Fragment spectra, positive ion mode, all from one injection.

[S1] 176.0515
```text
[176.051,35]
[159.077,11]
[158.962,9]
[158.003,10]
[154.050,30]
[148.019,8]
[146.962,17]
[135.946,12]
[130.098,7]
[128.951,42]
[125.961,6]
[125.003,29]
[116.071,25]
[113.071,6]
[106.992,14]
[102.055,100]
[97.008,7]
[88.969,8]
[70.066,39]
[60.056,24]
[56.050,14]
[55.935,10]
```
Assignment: Unknown. Retention 1.1 min.

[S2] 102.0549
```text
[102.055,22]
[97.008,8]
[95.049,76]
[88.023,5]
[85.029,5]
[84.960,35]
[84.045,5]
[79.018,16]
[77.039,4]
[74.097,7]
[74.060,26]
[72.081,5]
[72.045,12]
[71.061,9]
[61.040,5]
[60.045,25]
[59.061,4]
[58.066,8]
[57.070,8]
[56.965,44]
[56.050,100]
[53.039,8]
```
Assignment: C4H8NO2+; most likely C4H7NO2 as [M+H]+. No structure assigned. Retention 1.5 min.

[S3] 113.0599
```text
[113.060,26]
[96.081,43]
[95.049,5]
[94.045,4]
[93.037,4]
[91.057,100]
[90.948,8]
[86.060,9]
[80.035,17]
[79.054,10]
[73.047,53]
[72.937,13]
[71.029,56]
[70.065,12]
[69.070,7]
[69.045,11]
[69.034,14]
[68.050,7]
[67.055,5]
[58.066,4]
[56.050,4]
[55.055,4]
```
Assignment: By mass alone: 79.054 C6H7+, 69.070 C5H9+, 69.045 C3H5N2+, 69.034 C4H5O+, 68.050 C4H6N+. Retention 3.7 min.

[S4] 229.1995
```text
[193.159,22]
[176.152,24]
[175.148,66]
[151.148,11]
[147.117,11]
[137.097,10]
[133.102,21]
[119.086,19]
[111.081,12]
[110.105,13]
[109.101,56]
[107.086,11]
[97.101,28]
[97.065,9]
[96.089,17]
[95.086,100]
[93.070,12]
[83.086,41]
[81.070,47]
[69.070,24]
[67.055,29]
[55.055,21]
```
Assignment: Ion formula C13H26NO2+; adduct and structure open. What was isolated is the M+1 isotope of that ion. Estimated probability 0.98. Retention 5.2 min.

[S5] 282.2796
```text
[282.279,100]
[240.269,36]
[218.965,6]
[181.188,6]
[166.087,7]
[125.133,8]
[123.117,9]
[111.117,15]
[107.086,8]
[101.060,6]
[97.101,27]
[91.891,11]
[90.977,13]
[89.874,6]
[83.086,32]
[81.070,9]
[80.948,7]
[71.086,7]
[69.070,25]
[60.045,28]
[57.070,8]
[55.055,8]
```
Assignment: C18H36NO+; most likely C18H35NO as [M+H]+. No structure assigned. Estimated probability 0.84. Retention 5.8 min.
Possible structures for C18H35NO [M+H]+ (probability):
- N-[(E)-hexadec-2-enyl]acetamide, CCCCCCCCCCCCCC=CCNC(C)=O 0.49
- other 0.51
Peaks:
- m/z 55.055 C4H7+
- m/z 57.070 C4H9+
- m/z 60.045 C2H6NO+
- m/z 69.070 C5H9+
- m/z 71.086 C5H11+
- m/z 81.070 C6H9+
- m/z 83.086 C6H11+
- m/z 97.101 C7H13+
- m/z 107.086 C8H11+
- m/z 111.117 C8H15+
- m/z 123.117 C9H15+
- m/z 125.133 C9H17+
- m/z 240.269 C16H34N+
- m/z 282.279 precursor

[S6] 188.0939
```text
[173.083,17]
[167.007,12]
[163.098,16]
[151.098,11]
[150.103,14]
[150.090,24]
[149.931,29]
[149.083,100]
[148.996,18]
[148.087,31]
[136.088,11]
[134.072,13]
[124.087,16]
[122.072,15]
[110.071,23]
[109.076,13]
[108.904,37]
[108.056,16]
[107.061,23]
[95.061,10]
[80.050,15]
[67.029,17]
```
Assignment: Ion formula probably C9H10N5+. The call may need more than this one scan. Estimated probability 0.77. Retention 7.5 min.
Peaks:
- m/z 67.029 C3H3N2+
- m/z 80.050 C5H6N+
- m/z 95.061 C5H7N2+
- m/z 107.061 C6H7N2+
- m/z 108.056 C5H6N3+
- m/z 110.071 C5H8N3+
- m/z 122.072 C6H8N3+
- m/z 134.072 C7H8N3+
- m/z 148.087 C8H10N3+
- m/z 149.083 C7H9N4+

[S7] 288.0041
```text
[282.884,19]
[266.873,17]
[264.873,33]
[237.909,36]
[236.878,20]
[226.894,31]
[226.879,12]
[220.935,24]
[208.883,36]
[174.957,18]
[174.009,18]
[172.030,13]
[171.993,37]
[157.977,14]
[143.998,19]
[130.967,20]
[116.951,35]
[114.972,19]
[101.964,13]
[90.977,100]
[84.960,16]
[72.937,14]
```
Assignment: Reads as inorganic or metal-containing ion. Estimated probability 0.80. Retention 9.8 min.

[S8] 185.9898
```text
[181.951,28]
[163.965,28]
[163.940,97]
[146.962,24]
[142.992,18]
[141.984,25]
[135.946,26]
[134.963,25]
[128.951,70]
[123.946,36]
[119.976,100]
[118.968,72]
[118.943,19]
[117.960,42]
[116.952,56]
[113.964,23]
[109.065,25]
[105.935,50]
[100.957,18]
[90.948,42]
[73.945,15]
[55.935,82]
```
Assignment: Reads as inorganic or metal-containing ion. Estimated probability 0.80. Retention 10.0 min.

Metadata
Sample origin: Rattus norvegicus
Mass spectrometer: Q Exactive
Sex: male
Project: Nicotine Feeding Response Metabolomics
